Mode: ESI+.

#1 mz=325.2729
53.0371 6
55.0541 100 C4H7+
56.0571 10
57.0345 30
57.0688 8
58.0657 14
67.0537 18 C5H7+
77.0398 8
79.0539 11 C6H7+
81.0699 12 C6H9+
91.0513 10
95.0838 8
97.0628 6
109.0629 14
124.0466 6
127.0520 12
142.0712 8
153.0647 9
154.0745 9
176.8810 12
187.1188 2
196.0831 12
Result: Tentative composition C20H37O3+. This scan alone may not settle the call. Retention time: 163 s.

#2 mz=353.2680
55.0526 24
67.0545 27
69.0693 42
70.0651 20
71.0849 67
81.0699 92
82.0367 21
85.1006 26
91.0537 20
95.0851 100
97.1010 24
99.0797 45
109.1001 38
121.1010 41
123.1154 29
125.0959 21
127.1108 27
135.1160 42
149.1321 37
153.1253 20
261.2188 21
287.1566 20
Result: Low-mass fragments fit 149.1321 C11H17+, 135.1160 C10H15+, 121.1010 C9H13+, 97.1010 C7H13+, 95.0851 C7H11+, 91.0537 C7H7+, 85.1006 C6H13+, 81.0699 C6H9+, 71.0849 C5H11+, 70.0651 C4H8N+, 69.0693 C5H9+, 67.0545 C5H7+. Often a marker: 91.0537 (benzyl or tropylium), 70.0651 (proline immonium); isomers are possible. Retention time: 164 s.

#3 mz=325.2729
51.9411 10
55.0171 10 C3H3O+
55.0543 100 C4H7+
57.0332 44 C3H5O+
57.0701 25 C4H9+
67.0540 72 C5H7+
69.0690 59 C5H9+
79.0540 26 C6H7+
81.0697 27 C6H9+
83.0862 10 C6H11+
91.0543 20 C7H7+
95.0846 63 C7H11+
97.0632 10
109.1007 10 C8H13+
140.9133 14
141.0702 15
147.1144 10
152.0611 12
157.0605 14
209.1237 13
225.1541 11
243.0999 11
Result: A weak lead: MG 17:1, C20H38O4, [M+H-H2O]+. Retention time: 164 s.

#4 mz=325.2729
51.0243 23
55.0538 100 C4H7+
56.0573 21
57.0329 43 C3H5O+
67.0535 19 C5H7+
69.0692 37 C5H9+
77.0375 42 C6H5+
79.0535 40 C6H7+
81.0696 28 C6H9+
91.0544 11 C7H7+
93.0685 11
103.0530 9
105.0694 12 C8H9+
115.0491 14
128.0622 13
129.0695 14 C10H9+ (C10H28O3 lost)
135.0798 9 C9H11O+ (C11H26O2 lost)
147.0796 9 C10H11O+ (C10H26O2 lost)
155.0855 13
181.0652 9
183.0886 13
191.0871 11
Result: Tentative composition C20H37O3+. Retention time: 164 s.

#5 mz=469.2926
55.0542 11 C4H7+
57.0329 7 C3H5O+
57.0692 3
58.0732 5
67.0537 7 C5H7+
69.0699 16 C5H9+
71.0496 5 C4H7O+
75.0437 9 C3H7O2+
79.0537 2
80.9730 3
81.0699 7 C6H9+
83.0854 11 C6H11+
87.0438 4
95.0840 4
97.1012 4
98.9836 100 H4O4P+
107.0834 3
111.1162 3
122.0661 2
135.1119 2
184.0722 7
237.1590 2
Result: Tentative composition C22H46O8P+. Retention time: 165 s.

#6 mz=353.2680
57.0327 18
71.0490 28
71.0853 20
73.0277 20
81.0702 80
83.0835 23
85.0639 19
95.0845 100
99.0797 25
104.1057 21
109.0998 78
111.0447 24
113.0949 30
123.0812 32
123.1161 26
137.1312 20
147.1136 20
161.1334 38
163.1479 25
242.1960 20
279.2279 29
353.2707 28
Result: Composition C21H37O4+; not identified further. Retention time: 165 s.

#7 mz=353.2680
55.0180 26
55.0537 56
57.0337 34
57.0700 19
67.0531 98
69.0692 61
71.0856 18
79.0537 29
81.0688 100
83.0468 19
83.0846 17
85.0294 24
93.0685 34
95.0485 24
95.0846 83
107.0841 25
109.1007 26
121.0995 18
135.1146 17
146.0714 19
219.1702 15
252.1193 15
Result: Ion C21H37O4+, likely [M+H]+ of C21H36O4; structure open. Retention time: 165 s.

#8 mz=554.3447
57.0688 4
67.0544 4 C5H7+
72.0436 4 C3H6NO+
89.0598 14 C4H9O2+
95.0857 6 C7H11+
100.0753 7 C5H10NO+
113.0599 4 C6H9O2+
121.1002 4
133.0844 8
153.0541 5 C8H9O3+
163.1474 4
184.0725 100 C5H15NO4P+
185.0759 8
213.1843 16 C13H25O2+
245.9948 4
327.1987 7
341.1600 4
371.2246 5
441.2050 4
453.2838 5
503.2984 4
554.3436 8 C26H53NO9P+ (precursor)
Result: Ion C26H53NO9P+, likely [M+H]+ of C26H52NO9P; structure open. This scan alone may not settle the call. Retention time: 165 s.
Chance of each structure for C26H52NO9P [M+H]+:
- 0.16 CC(=O)OC(COCCCCCCCCCCCCCCCC(=O)O)COP(=O)([O-])OCC[N+](C)(C)C
- 0.84 none of these

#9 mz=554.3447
55.0178 12 C3H3O+
57.0710 9
60.0816 10 C3H10N+
71.0841 9
74.0612 6
86.0968 27 C5H12N+
95.0843 7
100.0753 20 C5H10NO+
102.0678 7
107.0840 7
124.9982 19
131.0840 14
137.0600 8 C8H9O2+
148.0802 7
159.1169 8 C12H15+
184.0728 100 C5H15NO4P+
185.0759 9
198.9911 7
203.1053 7
213.1834 7
239.2010 7 C15H27O2+
423.2336 7
Result: Tentative composition C26H53NO9P+. Likely class: Glycerophospholipids. Retention time: 166 s.

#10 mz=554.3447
53.0384 11 C4H5+
55.0176 13 C3H3O+
55.0540 33 C4H7+
59.0499 15 C3H7O+
60.0806 16 C3H10N+
67.0539 34 C5H7+
71.0740 11
79.0536 21 C6H7+
81.0695 11 C6H9+
83.0486 17 C5H7O+
86.0966 100 C5H12N+
87.0982 15
89.0597 11 C4H9O2+
93.0686 11
98.9831 17
100.0755 20 C5H10NO+
104.1082 21
119.0831 11
124.9998 36 C2H6O4P+
166.0606 11
184.0726 58 C5H15NO4P+
213.1844 12 C13H25O2+
Result: Tentative composition C26H53NO9P+. Likely class: Glycerophospholipids. Retention time: 166 s.

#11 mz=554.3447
55.0539 5 C4H7+
57.0330 5 C3H5O+
57.0700 8 C4H9+
69.0693 5 C5H9+
79.0537 8 C6H7+
81.0700 4 C6H9+
83.0849 5 C6H11+
85.1013 5 C6H13+
86.0965 28 C5H12N+
87.0426 5
89.0592 20 C4H9O2+
95.0849 4 C7H11+
100.0753 12 C5H10NO+
104.1066 11 C5H14NO+
113.0950 4 C7H13O+
119.0836 5
145.1015 4 C11H13+
184.0725 100 C5H15NO4P+
185.0748 16
213.1832 12
391.1704 4
439.2325 5
Result: A weak lead: PC 18:0;O, C26H52NO9P, [M+H]+. Retention time: 166 s.

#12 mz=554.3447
52.0188 9 C3H2N+
55.0179 11 C3H3O+
57.0339 16 C3H5O+
57.0711 26
60.0804 25 C3H10N+
67.0528 13
69.0704 13 C5H9+
71.0844 11
72.0789 10
77.0385 16 C6H5+
79.0539 11 C6H7+
81.0690 22 C6H9+
86.0961 100 C5H12N+
87.0437 10 C4H7O2+
89.0589 12 C4H9O2+
91.0544 19 C7H7+
98.9829 14
100.0751 17 C5H10NO+
104.1065 16 C5H14NO+
124.9997 41 C2H6O4P+
166.0606 13
184.0728 76 C5H15NO4P+
Result: Tentative composition C26H53NO9P+. Likely class: Glycerophospholipids. Retention time: 166 s.

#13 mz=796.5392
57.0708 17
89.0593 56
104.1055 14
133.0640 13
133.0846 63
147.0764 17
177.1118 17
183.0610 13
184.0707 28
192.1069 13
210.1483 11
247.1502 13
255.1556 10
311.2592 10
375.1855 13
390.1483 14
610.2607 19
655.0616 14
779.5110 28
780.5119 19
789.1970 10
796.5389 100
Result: Precursor loses NH3 to 779.5110. Low-mass fragments fit 147.0764 C5H11N2O3+, 89.0593 C4H9O2+. Often a marker: 89.0593 (polyethylene glycol unit); isomers are possible. Retention time: 167 s.

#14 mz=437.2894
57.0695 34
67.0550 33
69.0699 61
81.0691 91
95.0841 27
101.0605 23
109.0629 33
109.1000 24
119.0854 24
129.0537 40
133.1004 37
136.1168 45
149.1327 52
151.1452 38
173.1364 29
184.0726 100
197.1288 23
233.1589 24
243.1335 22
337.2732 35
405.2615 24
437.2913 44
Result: Precursor loses CH4O to 405.2615. Low-mass fragments fit 149.1327 C11H17+, 133.1004 C10H13+, 119.0854 C9H11+, 101.0605 C5H9O2+, 81.0691 C6H9+, 69.0699 C5H9+, 67.0550 C5H7+, 57.0695 C4H9+. Retention time: 168 s.

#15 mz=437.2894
55.0546 100 C4H7+
57.0340 21 C3H5O+
57.0699 28 C4H9+
59.0488 22 C3H7O+
67.0540 49 C5H7+
68.0591 22
69.0691 54 C5H9+
71.0852 24 C5H11+
79.0539 21 C6H7+
81.0692 68 C6H9+
83.0855 27 C6H11+
87.0442 30 C4H7O2+
89.0597 21
93.0692 21 C7H9+
97.0995 33
101.0579 38
109.1009 17 C8H13+
125.0937 21
166.0479 21
176.0304 17
189.0903 22 C12H13O2+
213.0161 21
Result: Tentative composition C25H41O6+. Retention time: 168 s.

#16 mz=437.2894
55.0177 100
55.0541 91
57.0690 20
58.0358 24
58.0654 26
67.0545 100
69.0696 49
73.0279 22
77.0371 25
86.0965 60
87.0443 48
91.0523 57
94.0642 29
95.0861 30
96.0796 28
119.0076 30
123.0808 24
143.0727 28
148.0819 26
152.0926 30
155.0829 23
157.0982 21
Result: Low-mass fragments fit 123.0808 C8H11O+, 95.0861 C7H11+, 94.0642 C6H8N+, 87.0443 C4H7O2+, 86.0965 C5H12N+, 73.0279 C3H5O2+, 69.0696 C5H9+, 67.0545 C5H7+, 58.0654 C3H8N+, 57.0690 C4H9+, 55.0541 C4H7+, 55.0177 C3H3O+. Often a marker: 86.0965 (leucine or isoleucine immonium); isomers are possible. Retention time: 168 s.

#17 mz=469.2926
55.0545 29 C4H7+
57.0332 15 C3H5O+
57.0694 7 C4H9+
67.0538 16 C5H7+
69.0703 22 C5H9+
75.0441 18 C3H7O2+
79.0543 4 C6H7+
81.0693 9 C6H9+
83.0852 8 C6H11+
86.0983 5
88.9170 4
91.0543 7 C7H7+
95.0475 4
96.0902 6
98.9837 100 H4O4P+
111.0437 4 C6H7O2+
111.0800 7 C7H11O+
119.0839 5
123.1156 4
135.1170 4 C10H15+
137.0556 4
230.0823 4
Result: A weak lead: LPG O-16:1, C22H45O8P, [M+H]+. This scan alone may not settle the call. Retention time: 169 s.

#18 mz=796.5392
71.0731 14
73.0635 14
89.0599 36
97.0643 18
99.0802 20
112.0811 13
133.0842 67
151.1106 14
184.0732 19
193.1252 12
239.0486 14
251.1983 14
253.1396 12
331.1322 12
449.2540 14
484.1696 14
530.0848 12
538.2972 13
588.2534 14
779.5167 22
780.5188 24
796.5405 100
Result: Tentative composition C40H78NO14+. This scan alone may not settle the call. Retention time: 169 s.

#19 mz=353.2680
55.0182 78 C3H3O+
55.0544 95 C4H7+
57.0335 95 C3H5O+
57.0691 48 C4H9+
58.0735 21
59.0120 12 C2H3O2+
67.0542 94 C5H7+
69.0693 48 C5H9+
70.0726 15
71.0845 17
81.0698 100 C6H9+
82.0643 13
83.0484 29 C5H7O+
91.0545 15 C7H7+
93.0692 40 C7H9+
95.0847 48 C7H11+
105.0676 16
107.0856 35 C8H11+
109.1025 13
119.0833 12
121.0998 19
207.9792 12
Result: Ion C21H37O4+, likely [M+H]+ of C21H36O4; structure open. Retention time: 171 s.

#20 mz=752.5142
57.0700 84 C4H9+ from *C(C)(C)C
69.0703 7 C5H9+
86.0955 6
87.0440 42 C4H7O2+
89.0593 100 C4H9O2+ from *CCOCCO
94.0762 6
115.0744 6 C6H11O2+
121.0638 17 C8H9O+
121.1002 12 C9H13+
131.0687 6
133.0852 73 C6H13O3+ from *CCOCCOCCO
134.0886 11
147.0807 10 C10H11O+
163.1082 7
177.1112 6 C8H17O4+ from *CCOCCOCCOCCO
178.1155 8
184.0724 21 C9H12O4+•
189.1248 8
195.1163 6 C15H15+
233.1876 27
277.1535 6
277.2141 39
Result: Likely CC(C)(C)CC(C)(C)c1ccc(OCCOCCOCCOCCOCCOCCOCCOCCOCCOCCOCCOCCO)cc1 (C38H70O13, [M+NH4]+). Likely class: Benzene and substituted derivatives. Retention time: 172 s.
Chance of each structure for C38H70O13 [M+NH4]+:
- 0.72 CC(C)(C)CC(C)(C)c1ccc(OCCOCCOCCOCCOCCOCCOCCOCCOCCOCCOCCOCCO)cc1
- 0.04 CCCCCCCCc1ccc(OCCOCCOCCOCCOCCOCCOCCOCCOCCOCCOCCOCCO)cc1
- 0.24 none of these

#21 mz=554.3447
81.0332 6 C5H5O+
85.0269 4
85.0653 4 C5H9O+
86.0968 7 C5H12N+
89.0591 6 C4H9O2+
104.1061 16 C5H14NO+
133.0860 20 C6H13O3+
151.1113 4
177.1104 14
184.0725 100 C5H15NO4P+
185.0744 5
197.0760 4
213.1841 7 C13H25O2+
237.1622 4 C11H26O3P+
241.1036 4
251.1372 4
259.1156 4
327.2010 5
345.2040 4 C14H34O7P+
351.1502 4
409.2153 4
554.3405 11 C26H53NO9P+ (precursor)
Result: Ion C26H53NO9P+, likely [M+H]+ of C26H52NO9P; structure open. Retention time: 172 s.
Chance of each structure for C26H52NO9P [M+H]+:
- 0.38 CC(=O)OC(COCCCCCCCCCCCCCCCC(=O)O)COP(=O)([O-])OCC[N+](C)(C)C
- 0.62 none of these

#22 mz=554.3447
55.0179 14 C3H3O+
55.0538 41 C4H7+
57.0335 23 C3H5O+
57.0696 20 C4H9+
60.0808 48 C3H10N+
67.0543 29 C5H7+
69.0690 59 C5H9+
71.0485 22 C4H7O+
73.0278 12 C3H5O2+
82.0728 11
85.0640 12 C5H9O+
86.0966 100 C5H12N+
89.0594 21 C4H9O2+
93.0683 14
98.9831 12
104.1061 26 C5H14NO+
105.0722 12
125.0002 55 C2H6O4P+
147.1134 12
150.0944 12
184.0730 35 C5H15NO4P+
201.0922 15
Result: Ion C26H53NO9P+, likely [M+H]+ of C26H52NO9P; structure open. Likely class: Glycerophospholipids. Retention time: 172 s.
Chance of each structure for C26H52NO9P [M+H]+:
- 0.19 CC(=O)OC(COCCCCCCCCCCCCCCCC(=O)O)COP(=O)([O-])OCC[N+](C)(C)C
- 0.81 none of these

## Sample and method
Species: Tunicata
MS platform: 6545 Q-TOF LC/MS
Preparation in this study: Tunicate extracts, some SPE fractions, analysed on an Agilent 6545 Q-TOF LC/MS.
Method: Agilent 6545 Q-TOF LC/MS
Material: tunicate
Title: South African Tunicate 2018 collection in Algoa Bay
